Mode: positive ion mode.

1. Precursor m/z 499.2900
mz[70.065]=57 [C4H8N+]
mz[72.081]=100 [C4H10N+]
mz[83.060]=8 [C4H7N2+]
mz[84.081]=9 [C5H10N+]
mz[86.097]=67 [C5H12N+]
mz[101.071]=6 [C4H9N2O+]
mz[110.071]=15 [C5H8N3+]
mz[116.071]=44 [C5H10NO2+]
mz[127.087]=5 [C6H11N2O+]
mz[129.102]=41 [C6H13N2O+]
mz[143.118]=7 [C7H15N2O+]
mz[171.113]=6 [C8H15N2O2+]
mz[173.092]=16 [C7H13N2O3+]
mz[182.129]=26 [C9H16N3O+]
mz[183.112]=35 [C9H15N2O2+]
mz[200.139]=24 [C9H18N3O2+]
mz[210.123]=7 [C10H16N3O2+]
mz[211.108]=21 [C10H15N2O3+]
mz[215.139]=13 [C10H19N2O3+]
mz[228.135]=32 [C10H18N3O3+]
mz[230.113]=7 [C9H16N3O4+]
mz[267.145]=21
mz[285.155]=31 [C12H21N4O4+]
mz[338.220]=7 [C16H28N5O3+ (C6H11NO4 lost)]
mz[339.203]=19 [C16H27N4O4+ (C6H12N2O3 lost)]
mz[356.230]=6 [C16H30N5O4+ (C6H9NO3 lost)]
mz[366.214]=18 [C17H28N5O4+ (C5H11NO3 lost)]
mz[384.225]=33 [C17H30N5O5+ (C5H9NO2 lost)]
Assignment: Ion C22H39N6O7+, likely [M+H]+ of C22H38N6O7; structure open. Observed at 104 s.
Ranked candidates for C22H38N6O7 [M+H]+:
CC(C)C(NC(=O)C(N)CCC(N)=O)C(=O)NCC(=O)NC(C(=O)N1CCCC1C(=O)O)C(C)C (in silico), p=12%
none of these, p=88%

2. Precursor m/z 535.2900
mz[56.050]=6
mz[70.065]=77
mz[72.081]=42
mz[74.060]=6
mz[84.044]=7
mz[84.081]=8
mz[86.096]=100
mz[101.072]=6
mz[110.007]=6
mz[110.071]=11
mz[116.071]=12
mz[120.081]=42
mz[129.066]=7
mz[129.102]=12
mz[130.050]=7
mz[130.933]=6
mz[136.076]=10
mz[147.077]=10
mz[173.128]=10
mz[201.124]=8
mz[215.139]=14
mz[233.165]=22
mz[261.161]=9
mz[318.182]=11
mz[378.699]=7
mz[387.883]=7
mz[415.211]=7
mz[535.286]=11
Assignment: Small ions: 130.050 C5H8NO3+, 129.102 C6H13N2O+, 129.066 C5H9N2O2+, 120.081 C8H10N+, 116.071 C5H10NO2+, 101.072 C4H9N2O+, 86.096 C5H12N+, 84.081 C5H10N+, 84.044 C4H6NO+, 74.060 C3H8NO+, 72.081 C4H10N+, 70.065 C4H8N+, 56.050 C3H6N+. Often a marker: 120.081 (phenylalanine immonium), 86.096 (leucine or isoleucine immonium), 70.065 (proline immonium); isomers are possible. Observed at 108 s.

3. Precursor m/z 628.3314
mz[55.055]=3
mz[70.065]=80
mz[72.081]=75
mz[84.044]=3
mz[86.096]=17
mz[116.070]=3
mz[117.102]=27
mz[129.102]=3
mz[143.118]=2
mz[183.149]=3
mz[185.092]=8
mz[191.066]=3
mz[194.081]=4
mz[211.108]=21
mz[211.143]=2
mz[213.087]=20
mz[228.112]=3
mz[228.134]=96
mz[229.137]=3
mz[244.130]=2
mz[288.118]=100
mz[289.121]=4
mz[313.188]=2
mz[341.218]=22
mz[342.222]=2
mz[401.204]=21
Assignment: Small ions: 117.102 C5H13N2O+, 86.096 C5H12N+, 72.081 C4H10N+, 70.065 C4H8N+. Often a marker: 86.096 (leucine or isoleucine immonium), 70.065 (proline immonium); isomers are possible. Observed at 109 s.

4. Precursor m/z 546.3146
mz[70.065]=19 [C4H8N+]
mz[72.081]=37 [C4H10N+]
mz[74.061]=5 [C3H8NO+]
mz[84.045]=8 [C4H6NO+]
mz[86.097]=100 [C5H12N+]
mz[87.100]=5
mz[91.928]=4
mz[101.071]=4
mz[120.082]=3
mz[129.102]=4 [C6H13N2O+]
mz[143.118]=4
mz[157.134]=8 [C8H17N2O+]
mz[171.077]=5 [C7H11N2O3+]
mz[173.129]=4 [C8H17N2O2+]
mz[183.112]=4
mz[185.165]=18 [C10H21N2O+]
mz[189.087]=5 [C7H13N2O4+]
mz[197.130]=3
mz[199.182]=4 [C11H23N2O+]
mz[201.125]=8
mz[213.160]=15 [C11H21N2O2+]
mz[215.139]=14 [C10H19N2O3+]
mz[217.082]=16 [C8H13N2O5+]
mz[228.135]=3
mz[229.118]=5 [C10H17N2O4+]
mz[233.114]=4 [C9H17N2O5+]
mz[334.161]=4
mz[429.232]=4 [C19H33N4O7+ (C5H11NO2 lost)]
Assignment: Best ion formula, uncertain: C24H44N5O9+. Observed at 111 s.

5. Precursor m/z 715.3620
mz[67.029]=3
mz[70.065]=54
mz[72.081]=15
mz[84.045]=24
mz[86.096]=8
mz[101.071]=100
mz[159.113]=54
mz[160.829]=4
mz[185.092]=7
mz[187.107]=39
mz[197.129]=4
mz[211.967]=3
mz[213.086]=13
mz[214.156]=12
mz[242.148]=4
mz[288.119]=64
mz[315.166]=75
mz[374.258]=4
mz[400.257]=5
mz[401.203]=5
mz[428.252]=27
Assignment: Small ions: 159.113 C7H15N2O2+, 101.071 C4H9N2O+, 86.096 C5H12N+, 84.045 C4H6NO+, 72.081 C4H10N+, 70.065 C4H8N+. Often a marker: 84.045 (glutamate or glutamine fragment), 70.065 (proline immonium); isomers are possible. Observed at 111 s.

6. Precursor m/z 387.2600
mz[56.050]=3
mz[69.070]=3
mz[70.065]=20 [C4H8N+]
mz[72.081]=21 [C4H10N+]
mz[84.045]=4
mz[84.081]=5 [C5H10N+]
mz[86.097]=100 [C5H12N+]
mz[87.044]=4 [C4H7O2+]
mz[87.100]=3
mz[89.060]=9
mz[116.071]=6 [C5H10NO2+]
mz[129.102]=8 [C6H13N2O+]
mz[133.086]=7
mz[157.134]=24 [C8H17N2O+]
mz[185.129]=17 [C9H17N2O2+]
mz[185.165]=12 [C10H21N2O+]
mz[203.139]=19 [C9H19N2O3+ (C9H16N2O2 lost)]
mz[213.160]=7 [C11H21N2O2+ (C7H14N2O3 lost)]
mz[229.155]=3
Assignment: Ion C18H35N4O5+, likely [M+H]+ of C18H34N4O5; structure open. Observed at 111 s.
Ranked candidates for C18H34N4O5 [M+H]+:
CCC(C)C(N)C(=O)NC(C)C(=O)NC(C)C(=O)NC(C(=O)O)C(C)CC, p=9%
CCC(C)C(NC(=O)C(NC(=O)C(C)NC(=O)C(C)N)C(C)CC)C(=O)O, p=6%
CCC(C)C(NC(=O)C(C)NC(=O)C(C)NC(=O)C(N)CC(C)C)C(=O)O (in silico), p=3%
none of these, p=82%

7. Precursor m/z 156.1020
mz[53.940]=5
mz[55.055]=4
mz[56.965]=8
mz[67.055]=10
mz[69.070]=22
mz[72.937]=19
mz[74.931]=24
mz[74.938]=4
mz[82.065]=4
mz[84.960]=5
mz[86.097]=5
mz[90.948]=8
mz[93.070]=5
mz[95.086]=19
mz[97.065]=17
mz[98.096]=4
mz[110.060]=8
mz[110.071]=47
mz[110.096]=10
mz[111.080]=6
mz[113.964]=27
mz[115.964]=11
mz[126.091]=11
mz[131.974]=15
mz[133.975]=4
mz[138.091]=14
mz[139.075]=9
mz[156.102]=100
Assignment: Composition C8H14NO2+; not identified further. Observed at 116 s.

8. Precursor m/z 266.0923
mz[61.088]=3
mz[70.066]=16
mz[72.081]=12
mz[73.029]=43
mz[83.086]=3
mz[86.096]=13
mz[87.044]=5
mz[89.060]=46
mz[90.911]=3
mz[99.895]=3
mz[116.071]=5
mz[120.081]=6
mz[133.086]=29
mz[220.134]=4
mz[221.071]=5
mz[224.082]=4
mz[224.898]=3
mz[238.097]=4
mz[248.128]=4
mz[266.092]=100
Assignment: Neutral losses: CH3NO to 221.071. Small ions: 133.086 C6H13O3+, 120.081 C8H10N+, 116.071 C5H10NO2+, 87.044 C4H7O2+, 86.096 C5H12N+, 83.086 C6H11+, 73.029 C3H5O2+, 72.081 C4H10N+, 70.066 C4H8N+. Often a marker: 133.086 (polyethylene glycol unit), 86.096 (leucine or isoleucine immonium), 70.066 (proline immonium); isomers are possible. Observed at 121 s.

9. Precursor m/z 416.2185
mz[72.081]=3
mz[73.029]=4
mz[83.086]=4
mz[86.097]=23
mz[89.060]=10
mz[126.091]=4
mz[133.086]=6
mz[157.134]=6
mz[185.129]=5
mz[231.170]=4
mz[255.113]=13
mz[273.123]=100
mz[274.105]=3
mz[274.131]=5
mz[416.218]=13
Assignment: Small ions: 157.134 C8H17N2O+, 89.060 C4H9O2+, 86.097 C5H12N+. Often a marker: 86.097 (leucine or isoleucine immonium); isomers are possible. Formula candidates: C22H30N3O5+, score 0.16. Observed at 127 s.

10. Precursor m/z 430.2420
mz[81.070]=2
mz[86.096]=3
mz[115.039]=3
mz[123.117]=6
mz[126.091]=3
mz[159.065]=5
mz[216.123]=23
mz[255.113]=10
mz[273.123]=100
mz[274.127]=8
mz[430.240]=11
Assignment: Best ion formula, uncertain: C21H36NO8+. A better scan would help confirm this. Observed at 134 s.

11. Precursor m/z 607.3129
mz[70.066]=21 [C4H8N+]
mz[72.081]=14 [C4H10N+]
mz[86.096]=41 [C5H12N+]
mz[87.044]=7 [C4H7O2+]
mz[94.065]=21 [C6H8N+]
mz[104.107]=6 [C5H14NO+]
mz[110.071]=5 [C5H8N3+]
mz[120.081]=7 [C8H10N+]
mz[134.097]=4 [C9H12N+]
mz[136.076]=14 [C8H10NO+]
mz[138.091]=4 [C8H12NO+]
mz[148.076]=100 [C9H10NO+]
mz[154.087]=4
mz[184.073]=17 [C9H12O4+•]
mz[200.092]=76 [C9H14NO4+]
mz[216.138]=5 [C14H18NO+]
mz[229.154]=5 [C11H21N2O3+]
mz[243.149]=19 [C15H19N2O+]
mz[255.150]=18 [C16H19N2O+]
mz[256.156]=6
mz[259.145]=11 [C15H19N2O2+]
mz[261.160]=32 [C15H21N2O2+]
mz[269.164]=11 [C17H21N2O+]
mz[285.158]=34 [C17H21N2O2+]
mz[390.217]=18 [C24H28N3O2+]
mz[408.228]=62 [C24H30N3O3+ (C9H13NO4 lost)]
mz[571.185]=4
mz[607.311]=19 [C33H43N4O7+ (precursor)]
Assignment: [M+H]+ of C33H42N4O7; a weak lead is C=CC1=C(C)C(Cc2[nH]c(Cc3[nH]c(C=C4NC(=O)C(C)C4CC)c(C)c3CC(O)C(=O)O)c(CCC(=O)O)c2C)NC1=O or something close to it. Observed at 135 s.

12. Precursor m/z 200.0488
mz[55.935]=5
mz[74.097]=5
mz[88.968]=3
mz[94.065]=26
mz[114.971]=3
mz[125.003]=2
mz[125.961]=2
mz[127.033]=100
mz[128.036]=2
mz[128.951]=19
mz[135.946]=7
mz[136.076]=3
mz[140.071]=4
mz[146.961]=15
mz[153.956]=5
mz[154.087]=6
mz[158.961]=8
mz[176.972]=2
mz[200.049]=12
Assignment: Small ions: 94.065 C6H8N+. Formula candidates: C7H10N3O2S+, score 0.12. Observed at 135 s.

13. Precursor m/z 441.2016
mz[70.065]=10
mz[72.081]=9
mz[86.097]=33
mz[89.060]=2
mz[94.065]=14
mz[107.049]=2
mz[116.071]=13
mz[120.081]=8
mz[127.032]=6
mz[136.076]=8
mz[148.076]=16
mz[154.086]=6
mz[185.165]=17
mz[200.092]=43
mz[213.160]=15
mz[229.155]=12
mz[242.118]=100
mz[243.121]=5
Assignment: Formula candidates: C24H29N2O6+, score 0.61. If right, neutral C24H28N2O6, [M+H]+. If C24H29N2O6+: fragment formulas: 242.118 C15H16NO2+, 229.155 C11H21N2O3+, 213.160 C11H21N2O2+, 200.092 C9H14NO4+, 185.165 C10H21N2O+, 154.086 C8H12NO2+, 148.076 C9H10NO+, 136.076 C8H10NO+, 120.081 C8H10N+, 116.071 C5H10NO2+, 94.065 C6H8N+, 86.097 C5H12N+, 72.081 C4H10N+, 70.065 C4H8N+. Observed at 136 s.

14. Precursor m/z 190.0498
mz[116.966]=2
mz[121.966]=3
mz[139.982]=4
mz[144.044]=4 [C9H6NO+ (CH2O2 lost)]
mz[144.080]=2
mz[162.055]=100 [C9H8NO2+ (CO lost)]
mz[163.059]=5
mz[167.977]=7
mz[168.037]=10
mz[177.042]=5
mz[190.050]=84 [C10H8NO3+ (precursor)]
Assignment: [M+H]+ of C10H7NO3, probably Kynurenic acid, O=C(O)c1cc(=O)c2ccccc2[nH]1. Observed at 139 s.
Ranked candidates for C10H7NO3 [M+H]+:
Kynurenic acid, O=C(O)c1cc(=O)c2ccccc2[nH]1, p=76%
none of these, p=24%

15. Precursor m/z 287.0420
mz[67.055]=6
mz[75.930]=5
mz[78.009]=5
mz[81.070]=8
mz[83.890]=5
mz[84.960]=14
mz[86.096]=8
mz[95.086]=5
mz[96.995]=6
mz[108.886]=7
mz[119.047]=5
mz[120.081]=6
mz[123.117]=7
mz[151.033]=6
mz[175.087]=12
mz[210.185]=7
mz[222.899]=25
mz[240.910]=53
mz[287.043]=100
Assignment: Small ions: 120.081 C8H10N+, 95.086 C7H11+, 86.096 C5H12N+, 81.070 C6H9+, 67.055 C5H7+. Observed at 139 s.

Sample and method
Source given for the study: environmental samples
Acquired on: Q Exactive
Preparation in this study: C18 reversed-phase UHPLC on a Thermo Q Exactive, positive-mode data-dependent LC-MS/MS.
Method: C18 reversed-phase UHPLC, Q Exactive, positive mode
Project: EMP 500 Metabolomics
